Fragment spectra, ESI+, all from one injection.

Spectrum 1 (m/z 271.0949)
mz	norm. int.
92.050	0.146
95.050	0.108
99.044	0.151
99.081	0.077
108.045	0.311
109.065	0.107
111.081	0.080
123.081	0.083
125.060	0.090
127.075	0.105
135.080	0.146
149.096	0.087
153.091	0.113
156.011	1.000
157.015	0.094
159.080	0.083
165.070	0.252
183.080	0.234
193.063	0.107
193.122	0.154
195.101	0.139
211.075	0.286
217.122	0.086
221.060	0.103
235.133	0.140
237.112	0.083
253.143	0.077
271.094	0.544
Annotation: Best ion formula, uncertain: C14H16NaO4+. This ion alone may not settle the call. tR 2.2 min.

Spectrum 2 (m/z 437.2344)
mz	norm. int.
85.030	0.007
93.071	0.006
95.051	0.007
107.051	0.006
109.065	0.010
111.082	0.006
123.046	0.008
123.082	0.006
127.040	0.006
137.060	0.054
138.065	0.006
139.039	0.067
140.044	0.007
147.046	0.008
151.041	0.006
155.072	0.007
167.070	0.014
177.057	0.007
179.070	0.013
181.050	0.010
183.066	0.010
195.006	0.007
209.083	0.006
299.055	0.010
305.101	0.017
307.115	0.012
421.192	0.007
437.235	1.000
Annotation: [M+Na]+ of C18H38O10; best candidate, uncertain: Nonaethylene glycol, OCCOCCOCCOCCOCCOCCOCCOCCOCCO. This ion alone may not settle the call. tR 2.2 min.
Peaks:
109.065: C7H9O+
137.060: C8H9O2+
139.039: C7H7O3+
167.070: C9H11O3+
179.070: C10H11O3+
181.050: C9H9O4+
183.066: C9H11O4+
437.235: precursor

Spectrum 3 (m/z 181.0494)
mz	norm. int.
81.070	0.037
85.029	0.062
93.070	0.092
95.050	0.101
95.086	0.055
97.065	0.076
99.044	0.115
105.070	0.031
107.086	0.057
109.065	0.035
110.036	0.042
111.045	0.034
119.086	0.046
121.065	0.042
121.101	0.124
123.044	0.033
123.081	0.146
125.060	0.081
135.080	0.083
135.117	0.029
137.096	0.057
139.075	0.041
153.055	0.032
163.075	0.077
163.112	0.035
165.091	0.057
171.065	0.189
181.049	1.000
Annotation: Ion formula C9H9O4+; adduct and structure open. tR 2.2 min.

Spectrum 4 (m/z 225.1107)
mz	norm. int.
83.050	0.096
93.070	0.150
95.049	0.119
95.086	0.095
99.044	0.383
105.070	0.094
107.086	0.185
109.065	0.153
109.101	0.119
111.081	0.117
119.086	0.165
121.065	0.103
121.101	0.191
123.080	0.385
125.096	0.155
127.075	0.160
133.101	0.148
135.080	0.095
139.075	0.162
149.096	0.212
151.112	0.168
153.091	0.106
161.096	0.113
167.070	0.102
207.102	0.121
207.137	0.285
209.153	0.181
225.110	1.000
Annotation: Precursor loses H2O to 207.102, CH2O2 + H2O to 161.096, C2H2O3 to 151.112. Low-mass fragments fit 119.086 C9H11+, 109.101 C8H13+, 109.065 C7H9O+, 107.086 C8H11+, 105.070 C8H9+, 99.044 C5H7O2+, 95.086 C7H11+, 95.049 C6H7O+, 93.070 C7H9+, 83.050 C5H7O+. tR 2.2 min.

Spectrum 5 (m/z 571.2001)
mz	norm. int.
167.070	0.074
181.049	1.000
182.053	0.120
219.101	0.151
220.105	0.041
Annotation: Likely formula C26H34O14 ([M+H]+, ion C26H35O14+). tR 2.3 min.
Peaks:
167.070: C9H11O3+
181.049: C9H9O4+
219.101: C13H15O3+

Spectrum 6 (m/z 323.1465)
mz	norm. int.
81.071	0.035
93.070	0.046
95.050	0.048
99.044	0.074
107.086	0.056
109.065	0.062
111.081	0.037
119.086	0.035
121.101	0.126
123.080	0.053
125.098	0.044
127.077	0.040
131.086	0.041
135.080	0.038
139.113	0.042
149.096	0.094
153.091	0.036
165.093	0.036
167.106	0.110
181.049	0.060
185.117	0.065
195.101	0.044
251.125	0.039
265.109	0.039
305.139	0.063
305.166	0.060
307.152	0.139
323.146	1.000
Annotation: Ion formula C15H24NaO6+; adduct and structure open. This scan alone may not settle the call. tR 2.2 min.
Peaks:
93.070: C7H9+
95.050: C6H7O+
99.044: C5H7O2+
107.086: C8H11+
109.065: C7H9O+
111.081: C7H11O+
119.086: C9H11+
131.086: C10H11+
167.106: C10H15O2+
181.049: C9H9O4+
185.117: C10H17O3+
195.101: C11H15O3+
251.125: C12H20NaO4+ loss of C3H4O2
323.146: precursor

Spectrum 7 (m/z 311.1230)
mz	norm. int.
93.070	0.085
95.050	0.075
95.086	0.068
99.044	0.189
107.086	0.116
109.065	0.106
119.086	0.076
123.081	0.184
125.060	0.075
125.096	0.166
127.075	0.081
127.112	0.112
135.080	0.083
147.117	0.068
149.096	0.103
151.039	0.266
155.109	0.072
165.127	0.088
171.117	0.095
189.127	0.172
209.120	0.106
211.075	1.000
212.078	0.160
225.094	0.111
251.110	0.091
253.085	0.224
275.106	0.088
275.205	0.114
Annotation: Low-mass fragments fit 171.117 C13H15+, 119.086 C9H11+, 109.065 C7H9O+, 107.086 C8H11+, 99.044 C5H7O2+, 95.086 C7H11+, 95.050 C6H7O+, 93.070 C7H9+. Candidate ion formulas, none certain: C14H19N2O6+ (61% of fragment height). tR 2.2 min.

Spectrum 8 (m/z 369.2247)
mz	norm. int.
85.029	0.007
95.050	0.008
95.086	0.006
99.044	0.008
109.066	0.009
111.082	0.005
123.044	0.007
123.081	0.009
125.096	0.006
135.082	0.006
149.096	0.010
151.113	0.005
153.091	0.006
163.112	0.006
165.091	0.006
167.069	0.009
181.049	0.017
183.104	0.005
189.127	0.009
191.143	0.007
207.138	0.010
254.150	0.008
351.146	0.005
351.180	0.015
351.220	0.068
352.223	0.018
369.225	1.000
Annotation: Ion formula C18H34NaO6+; adduct and structure open. This scan alone may not settle the call. tR 2.2 min.

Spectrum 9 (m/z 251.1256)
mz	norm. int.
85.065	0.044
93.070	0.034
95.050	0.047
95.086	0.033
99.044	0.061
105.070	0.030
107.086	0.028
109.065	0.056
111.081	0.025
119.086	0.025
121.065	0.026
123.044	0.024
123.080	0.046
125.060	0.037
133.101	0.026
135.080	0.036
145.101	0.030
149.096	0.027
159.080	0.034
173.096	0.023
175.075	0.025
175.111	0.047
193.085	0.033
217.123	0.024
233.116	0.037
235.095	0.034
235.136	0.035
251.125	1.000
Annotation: Best ion formula, uncertain: C12H20NaO4+. This scan alone may not settle the call. tR 2.2 min.
Peaks:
85.065: C5H9O+
93.070: C7H9+
95.050: C6H7O+
95.086: C7H11+
99.044: C5H7O2+
105.070: C8H9+
107.086: C8H11+
109.065: C7H9O+
111.081: C7H11O+
119.086: C9H11+
121.065: C8H9O+
123.044: C7H7O2+
125.060: C7H9O2+
145.101: C11H13+
159.080: C11H11O+ loss of CH9NaO3
173.096: C12H13O+ loss of H7NaO3
175.111: C12H15O+ loss of H5NaO3
193.085: C9H14NaO3+ loss of C3H6O
233.116: C12H18NaO3+ loss of H2O
235.095: C11H16NaO4+ loss of CH4
251.125: precursor

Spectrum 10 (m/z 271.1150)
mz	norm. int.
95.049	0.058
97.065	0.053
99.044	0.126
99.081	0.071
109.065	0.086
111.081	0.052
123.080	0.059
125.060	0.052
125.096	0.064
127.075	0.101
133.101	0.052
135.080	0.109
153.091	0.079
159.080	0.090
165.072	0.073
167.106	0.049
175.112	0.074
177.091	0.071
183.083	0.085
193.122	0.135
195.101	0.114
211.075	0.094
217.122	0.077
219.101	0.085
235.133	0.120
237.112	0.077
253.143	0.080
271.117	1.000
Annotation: Best ion formula, uncertain: C11H20NaO6+. This ion alone may not settle the call. tR 2.3 min.
Peaks:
95.049: C6H7O+
97.065: C6H9O+
99.044: C5H7O2+
99.081: C6H11O+
109.065: C7H9O+
111.081: C7H11O+
125.060: C7H9O2+
127.075: C7H11O2+
167.106: C10H15O2+
177.091: C11H13O2+ loss of H7NaO4
195.101: C11H15O3+ loss of H5NaO3
271.117: precursor

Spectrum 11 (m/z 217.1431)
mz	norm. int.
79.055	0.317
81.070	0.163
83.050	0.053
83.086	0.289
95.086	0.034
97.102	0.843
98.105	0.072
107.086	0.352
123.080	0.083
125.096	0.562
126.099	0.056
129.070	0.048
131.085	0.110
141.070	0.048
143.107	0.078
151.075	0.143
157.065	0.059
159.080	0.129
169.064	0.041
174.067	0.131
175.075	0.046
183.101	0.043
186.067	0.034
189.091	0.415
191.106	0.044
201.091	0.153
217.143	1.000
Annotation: Likely formula C11H20O4 ([M+H]+, ion C11H21O4+). tR 2.3 min.
Peaks:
79.055: C6H7+
81.070: C6H9+
83.050: C5H7O+
83.086: C6H11+
95.086: C7H11+
97.102: C7H13+
107.086: C8H11+
129.070: C10H9+ loss of CH12O4
131.085: C10H11+ loss of CH10O4
143.107: C8H15O2+ loss of C3H6O2
151.075: C9H11O2+ loss of C2H10O2
183.101: C10H15O3+ loss of CH6O
217.143: precursor

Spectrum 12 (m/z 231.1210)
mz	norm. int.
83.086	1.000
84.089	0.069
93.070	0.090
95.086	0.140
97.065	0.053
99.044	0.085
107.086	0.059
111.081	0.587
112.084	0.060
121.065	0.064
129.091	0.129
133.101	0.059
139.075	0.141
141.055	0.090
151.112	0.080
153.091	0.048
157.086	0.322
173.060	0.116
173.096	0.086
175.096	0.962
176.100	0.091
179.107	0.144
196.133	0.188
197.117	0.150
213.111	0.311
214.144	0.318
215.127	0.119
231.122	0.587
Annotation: Best ion formula, uncertain: C11H19O5+. This scan alone may not settle the call. tR 2.2 min.
Peaks:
83.086: C6H11+
93.070: C7H9+
95.086: C7H11+
97.065: C6H9O+
99.044: C5H7O2+
107.086: C8H11+
111.081: C7H11O+
121.065: C8H9O+
129.091: C7H13O2+
139.075: C8H11O2+ loss of C3H8O3
141.055: C7H9O3+ loss of C4H10O2
151.112: C10H15O+ loss of CH4O4
157.086: C8H13O3+ loss of C3H6O2
175.096: C8H15O4+ loss of C3H4O
213.111: C11H17O4+ loss of H2O
231.122: precursor
Ranked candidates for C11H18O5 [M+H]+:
0.18 8-(oxiran-2-ylmethoxy)-8-oxooctanoic acid, O=C(O)CCCCCCC(=O)OCC1CO1
0.82 other

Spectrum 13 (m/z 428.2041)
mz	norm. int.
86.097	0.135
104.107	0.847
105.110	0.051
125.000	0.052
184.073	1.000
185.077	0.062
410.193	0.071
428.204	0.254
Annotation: Probably LPC 9:1;O2, C17H34NO9P, as [M+H]+. tR 2.3 min.
Peaks:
86.097: C5H12N+
104.107: C5H14NO+
125.000: C2H6O4P+
184.073: C5H15NO4P+
410.193: C17H33NO8P+ loss of H2O
428.204: precursor

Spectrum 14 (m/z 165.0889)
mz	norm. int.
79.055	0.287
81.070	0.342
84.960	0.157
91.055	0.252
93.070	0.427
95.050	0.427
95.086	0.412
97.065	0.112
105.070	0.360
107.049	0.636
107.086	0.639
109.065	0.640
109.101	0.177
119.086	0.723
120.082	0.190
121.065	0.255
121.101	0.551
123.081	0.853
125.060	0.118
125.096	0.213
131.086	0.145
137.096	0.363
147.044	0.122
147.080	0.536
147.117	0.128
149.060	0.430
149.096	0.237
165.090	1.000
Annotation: Low-mass fragments fit 109.101 C8H13+, 109.065 C7H9O+, 107.049 C7H7O+, 97.065 C6H9O+, 95.086 C7H11+, 95.050 C6H7O+, 93.070 C7H9+, 91.055 C7H7+, 81.070 C6H9+. tR 2.2 min.

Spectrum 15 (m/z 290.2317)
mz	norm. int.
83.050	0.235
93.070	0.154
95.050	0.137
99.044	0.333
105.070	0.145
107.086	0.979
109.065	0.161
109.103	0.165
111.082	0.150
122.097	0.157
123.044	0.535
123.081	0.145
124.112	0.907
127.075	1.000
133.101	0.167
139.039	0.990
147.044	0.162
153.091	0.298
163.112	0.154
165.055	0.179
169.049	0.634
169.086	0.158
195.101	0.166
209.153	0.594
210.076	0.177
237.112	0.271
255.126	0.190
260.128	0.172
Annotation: Likely formula C15H31NO4 ([M+H]+, ion C15H32NO4+). This scan alone may not settle the call. tR 2.2 min.
Peaks:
83.050: C5H7O+
93.070: C7H9+
95.050: C6H7O+
99.044: C5H7O2+
105.070: C8H9+
107.086: C8H11+
109.065: C7H9O+
122.097: C8H12N+
123.044: C7H7O2+
124.112: C8H14N+
127.075: C7H11O2+
209.153: C13H21O2+ loss of C2H11NO2

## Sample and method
Listed for the study as a whole: Homo sapiens, environmental samples
Mass spectrometer: Orbitrap (Q-Exactive)
Preparation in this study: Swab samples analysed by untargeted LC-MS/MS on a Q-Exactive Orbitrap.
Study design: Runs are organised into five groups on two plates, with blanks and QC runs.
This injection: material: swab
Accession: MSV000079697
